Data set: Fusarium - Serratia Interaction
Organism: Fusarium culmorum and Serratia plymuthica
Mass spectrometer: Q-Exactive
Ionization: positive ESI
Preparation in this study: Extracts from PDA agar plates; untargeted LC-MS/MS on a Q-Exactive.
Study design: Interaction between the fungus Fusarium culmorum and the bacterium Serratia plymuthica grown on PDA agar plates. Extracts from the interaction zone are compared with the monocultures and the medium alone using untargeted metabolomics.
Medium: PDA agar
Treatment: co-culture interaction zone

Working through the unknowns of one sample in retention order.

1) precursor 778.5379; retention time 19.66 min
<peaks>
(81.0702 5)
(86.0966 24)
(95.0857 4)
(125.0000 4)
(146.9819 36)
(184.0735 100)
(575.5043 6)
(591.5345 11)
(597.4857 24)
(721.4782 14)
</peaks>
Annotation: Ion C44H77NO8P+, likely [M+H]+ of C44H76NO8P; structure open. Estimated probability 0.88.
Peaks: 721.4782: C41H70O8P+ (C3H7N lost) | 591.5345: C38H71O4+ | 575.5043: C37H67O4+ | 184.0735: C5H15NO4P+ | 95.0857: C7H11+ | 86.0966: C5H12N+ | 81.0702: C6H9+

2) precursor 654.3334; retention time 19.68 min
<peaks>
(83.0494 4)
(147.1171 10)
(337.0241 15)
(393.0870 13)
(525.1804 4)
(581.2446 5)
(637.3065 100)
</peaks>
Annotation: [M+NH4]+ of C33H50O8P2; best candidate, uncertain: CC(C)(C)c1ccc(OP2(=O)OCC3(CO2)COP(=O)(Oc2ccc(C(C)(C)C)cc2C(C)(C)C)OC3)c(C(C)(C)C)c1. Estimated probability 0.61.
Possible structures for C33H50O8P2 [M+NH4]+ (probability): CC(C)(C)c1ccc(OP2(=O)OCC3(CO2)COP(=O)(Oc2ccc(C(C)(C)C)cc2C(C)(C)C)OC3)c(C(C)(C)C)c1, p=0.61 | something else, p=0.39
Peaks: 637.3065: C33H51O8P2+ (NH3 lost) | 581.2446: C29H43O8P2+ (C4H11N lost) | 525.1804: C25H35O8P2+ | 393.0870: C15H23O8P2+ | 337.0241: C11H15O8P2+ | 147.1171: C11H15+ | 83.0494: C5H7O+

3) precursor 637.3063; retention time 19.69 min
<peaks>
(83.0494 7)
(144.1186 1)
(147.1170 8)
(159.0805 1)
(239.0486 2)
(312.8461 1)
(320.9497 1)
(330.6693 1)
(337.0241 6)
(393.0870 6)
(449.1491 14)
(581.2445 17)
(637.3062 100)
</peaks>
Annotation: Ion formula probably C33H51O8P2+. Estimated probability 0.61.
Possible structures for C33H50O8P2 [M+H]+ (probability): CC(C)(C)c1ccc(OP2(=O)OCC3(CO2)COP(=O)(Oc2ccc(C(C)(C)C)cc2C(C)(C)C)OC3)c(C(C)(C)C)c1, p=0.41 | something else, p=0.59
Peaks: 637.3062: precursor | 581.2445: C29H43O8P2+ (C4H8 lost) | 449.1491: C19H31O8P2+ | 393.0870: C15H23O8P2+ | 337.0241: C11H15O8P2+ | 159.0805: C11H11O+ | 147.1170: C11H15+ | 83.0494: C5H7O+

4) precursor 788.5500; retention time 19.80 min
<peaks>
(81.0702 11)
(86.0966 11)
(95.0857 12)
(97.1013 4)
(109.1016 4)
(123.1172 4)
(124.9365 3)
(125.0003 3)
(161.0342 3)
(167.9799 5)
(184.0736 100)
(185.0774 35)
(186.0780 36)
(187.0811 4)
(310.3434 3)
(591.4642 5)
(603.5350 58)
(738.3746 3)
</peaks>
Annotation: Fragments with one fitting formula: 95.0857 C7H11+, 86.0966 C5H12N+, 81.0702 C6H9+.

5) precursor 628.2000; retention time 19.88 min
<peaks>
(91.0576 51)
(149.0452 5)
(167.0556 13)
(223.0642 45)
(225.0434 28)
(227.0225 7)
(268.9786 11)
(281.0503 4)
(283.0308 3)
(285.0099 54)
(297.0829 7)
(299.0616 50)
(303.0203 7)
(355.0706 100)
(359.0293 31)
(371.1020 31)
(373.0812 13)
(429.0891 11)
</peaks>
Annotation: Likely siloxane background ion. Estimated probability 0.95.

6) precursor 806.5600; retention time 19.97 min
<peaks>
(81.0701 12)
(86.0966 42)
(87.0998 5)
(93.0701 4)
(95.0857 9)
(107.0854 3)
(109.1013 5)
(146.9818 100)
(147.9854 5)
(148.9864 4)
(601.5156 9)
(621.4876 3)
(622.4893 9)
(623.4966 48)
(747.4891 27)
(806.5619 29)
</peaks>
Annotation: Likely the lipid PC 36:4 (C44H80NO8P, [M+Na]+). What was isolated is the M+2 isotope of that ion. Estimated probability 0.71.

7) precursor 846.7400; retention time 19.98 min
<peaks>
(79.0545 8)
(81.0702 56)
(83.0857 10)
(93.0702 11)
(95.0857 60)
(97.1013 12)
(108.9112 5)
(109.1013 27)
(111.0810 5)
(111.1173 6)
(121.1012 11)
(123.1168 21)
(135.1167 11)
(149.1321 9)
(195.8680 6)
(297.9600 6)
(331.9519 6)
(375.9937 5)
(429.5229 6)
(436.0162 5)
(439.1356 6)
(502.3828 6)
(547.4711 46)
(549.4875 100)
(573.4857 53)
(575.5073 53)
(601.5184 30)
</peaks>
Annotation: Fragments with one fitting formula: 149.1321 C11H17+, 135.1167 C10H15+, 123.1168 C9H15+, 121.1012 C9H13+, 111.1173 C8H15+, 111.0810 C7H11O+, 109.1013 C8H13+, 97.1013 C7H13+, 95.0857 C7H11+, 93.0702 C7H9+, 83.0857 C6H11+, 81.0702 C6H9+, 79.0545 C6H7+.

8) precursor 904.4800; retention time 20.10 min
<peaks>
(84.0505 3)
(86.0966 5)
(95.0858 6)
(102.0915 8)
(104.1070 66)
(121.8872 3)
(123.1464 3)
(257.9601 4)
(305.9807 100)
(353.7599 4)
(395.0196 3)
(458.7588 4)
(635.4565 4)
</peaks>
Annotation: Fragments with one fitting formula: 104.1070 C5H14NO+, 95.0858 C7H11+, 86.0966 C5H12N+.

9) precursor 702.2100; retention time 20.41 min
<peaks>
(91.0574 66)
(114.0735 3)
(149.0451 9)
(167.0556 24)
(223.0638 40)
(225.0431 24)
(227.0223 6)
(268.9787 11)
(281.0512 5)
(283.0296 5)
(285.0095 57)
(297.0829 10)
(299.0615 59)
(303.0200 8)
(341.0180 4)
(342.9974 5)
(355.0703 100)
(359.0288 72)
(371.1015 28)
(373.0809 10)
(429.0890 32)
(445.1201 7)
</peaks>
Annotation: Likely siloxane background ion. Estimated probability 0.95.

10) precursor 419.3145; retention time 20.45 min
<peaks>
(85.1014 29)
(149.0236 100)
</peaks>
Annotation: [M+H]+ of C26H42O4; a weak lead is Diisononyl phthalate, CC(C)CCCCCCOC(=O)c1ccccc1C(=O)OCCCCCCC(C)C or something close to it. Estimated probability 0.62.
Possible structures for C26H42O4 [M+H]+ (probability): Diisononyl phthalate, CC(C)CCCCCCOC(=O)c1ccccc1C(=O)OCCCCCCC(C)C, p=0.41 | something else, p=0.59
Peaks: 149.0236: C8H5O3+ | 85.1014: C6H13+

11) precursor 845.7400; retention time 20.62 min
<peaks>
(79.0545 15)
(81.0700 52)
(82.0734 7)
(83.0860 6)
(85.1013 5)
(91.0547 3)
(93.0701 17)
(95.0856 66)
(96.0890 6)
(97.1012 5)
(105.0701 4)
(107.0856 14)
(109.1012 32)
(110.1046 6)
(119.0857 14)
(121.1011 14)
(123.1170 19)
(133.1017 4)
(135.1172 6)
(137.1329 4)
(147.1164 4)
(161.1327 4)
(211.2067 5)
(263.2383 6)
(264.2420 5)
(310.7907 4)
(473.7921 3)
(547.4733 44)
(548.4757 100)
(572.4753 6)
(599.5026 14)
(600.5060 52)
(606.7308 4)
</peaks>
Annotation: Ion formula probably C53H98NO6+. What was isolated is the M+1 isotope of that ion. Estimated probability 0.77.

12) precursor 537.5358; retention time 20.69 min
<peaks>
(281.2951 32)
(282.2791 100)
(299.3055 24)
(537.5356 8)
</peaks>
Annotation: [M+H]+ of C34H68N2O2; a weak lead is N-[2-(hexadecanoylamino)ethyl]hexadecanamide, CCCCCCCCCCCCCCCC(=O)NCCNC(=O)CCCCCCCCCCCCCCC or something close to it. Class: Fatty Acyls. Estimated probability 0.58.
Possible structures for C34H68N2O2 [M+H]+ (probability): N-[2-(hexadecanoylamino)ethyl]hexadecanamide, CCCCCCCCCCCCCCCC(=O)NCCNC(=O)CCCCCCCCCCCCCCC, p=0.58 | 2-hexyl-N-[2-(2-hexyldecanoylamino)ethyl]decanamide, CCCCCCCCC(CCCCCC)C(=O)NCCNC(=O)C(CCCCCC)CCCCCCCC, p=0.04 | something else, p=0.38
Peaks: 537.5356: precursor | 299.3055: C18H39N2O+ | 282.2791: C18H36NO+ | 281.2951: C18H37N2+

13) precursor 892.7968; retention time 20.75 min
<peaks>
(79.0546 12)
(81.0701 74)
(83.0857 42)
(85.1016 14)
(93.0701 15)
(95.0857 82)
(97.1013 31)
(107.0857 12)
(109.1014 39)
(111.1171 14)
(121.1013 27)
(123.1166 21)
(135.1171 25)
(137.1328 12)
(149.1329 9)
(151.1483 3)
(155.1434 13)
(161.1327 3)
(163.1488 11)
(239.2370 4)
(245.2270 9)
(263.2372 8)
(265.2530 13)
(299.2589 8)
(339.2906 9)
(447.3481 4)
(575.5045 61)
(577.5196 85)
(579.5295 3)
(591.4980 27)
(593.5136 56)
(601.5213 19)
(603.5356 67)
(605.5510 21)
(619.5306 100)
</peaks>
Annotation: Ion formula probably C55H106NO7+.
Peaks: 619.5306: C39H71O5+ | 605.5510: C39H73O4+ | 603.5356: C39H71O4+ | 593.5136: C37H69O5+ | 591.4980: C37H67O5+ | 577.5196: C37H69O4+ | 575.5045: C37H67O4+ | 447.3481: C28H47O4+ | 339.2906: C21H39O3+ | 299.2589: C18H35O3+ | 265.2530: C18H33O+ | 263.2372: C18H31O+ | 245.2270: C18H29+ | 163.1488: C12H19+ | 155.1434: C10H19O+ | 149.1329: C11H17+ | 137.1328: C10H17+ | 135.1171: C10H15+ | 123.1166: C9H15+ | 121.1013: C9H13+ | 111.1171: C8H15+ | 109.1014: C8H13+ | 107.0857: C8H11+ | 97.1013: C7H13+ | 95.0857: C7H11+ | 93.0701: C7H9+ | 85.1016: C6H13+ | 83.0857: C6H11+ | 81.0701: C6H9+ | 79.0546: C6H7+

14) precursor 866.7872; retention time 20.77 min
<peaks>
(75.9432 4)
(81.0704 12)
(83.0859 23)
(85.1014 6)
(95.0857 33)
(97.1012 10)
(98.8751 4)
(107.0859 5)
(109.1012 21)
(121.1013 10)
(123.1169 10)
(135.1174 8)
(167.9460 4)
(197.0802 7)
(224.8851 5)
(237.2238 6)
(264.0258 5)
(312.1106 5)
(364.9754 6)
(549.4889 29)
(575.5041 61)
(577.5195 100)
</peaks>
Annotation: Ion formula probably C53H104NO7+.
Peaks: 577.5195: C37H69O4+ | 549.4889: C35H65O4+ | 197.0802: C10H13O4+ | 135.1174: C10H15+ | 123.1169: C9H15+ | 121.1013: C9H13+ | 109.1012: C8H13+ | 107.0859: C8H11+ | 97.1012: C7H13+ | 95.0857: C7H11+ | 85.1014: C6H13+ | 83.0859: C6H11+ | 81.0704: C6H9+

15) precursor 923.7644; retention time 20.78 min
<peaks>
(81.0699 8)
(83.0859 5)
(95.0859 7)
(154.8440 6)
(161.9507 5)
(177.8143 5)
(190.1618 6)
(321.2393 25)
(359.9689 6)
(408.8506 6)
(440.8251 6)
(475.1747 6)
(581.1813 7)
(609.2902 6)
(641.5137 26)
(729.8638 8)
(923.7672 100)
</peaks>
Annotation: Ion formula probably C57H104NaO7+.
Peaks: 923.7672: precursor | 321.2393: C18H34NaO3+ | 95.0859: C7H11+ | 83.0859: C6H11+ | 81.0699: C6H9+

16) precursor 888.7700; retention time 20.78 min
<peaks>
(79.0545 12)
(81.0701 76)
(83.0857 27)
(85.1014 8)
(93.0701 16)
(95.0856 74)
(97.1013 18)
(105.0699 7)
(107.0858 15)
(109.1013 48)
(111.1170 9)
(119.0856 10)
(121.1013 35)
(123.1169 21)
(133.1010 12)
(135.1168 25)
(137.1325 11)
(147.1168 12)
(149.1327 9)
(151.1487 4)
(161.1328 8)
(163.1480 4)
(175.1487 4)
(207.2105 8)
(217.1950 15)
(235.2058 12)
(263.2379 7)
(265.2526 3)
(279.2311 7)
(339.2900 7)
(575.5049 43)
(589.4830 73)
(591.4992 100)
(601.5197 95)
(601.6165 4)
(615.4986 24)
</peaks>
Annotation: Ion formula probably C55H102NO7+.
Peaks: 615.4986: C39H67O5+ | 601.5197: C39H69O4+ | 591.4992: C37H67O5+ | 589.4830: C37H65O5+ | 575.5049: C37H67O4+ | 339.2900: C21H39O3+ | 279.2311: C18H31O2+ | 263.2379: C18H31O+ | 235.2058: C16H27O+ | 217.1950: C16H25+ | 207.2105: C15H27+ | 161.1328: C12H17+ | 149.1327: C11H17+ | 147.1168: C11H15+ | 137.1325: C10H17+ | 135.1168: C10H15+ | 133.1010: C10H13+ | 123.1169: C9H15+ | 121.1013: C9H13+ | 119.0856: C9H11+ | 111.1170: C8H15+ | 109.1013: C8H13+ | 107.0858: C8H11+ | 105.0699: C8H9+ | 97.1013: C7H13+ | 95.0856: C7H11+ | 93.0701: C7H9+ | 85.1014: C6H13+ | 83.0857: C6H11+ | 81.0701: C6H9+ | 79.0545: C6H7+
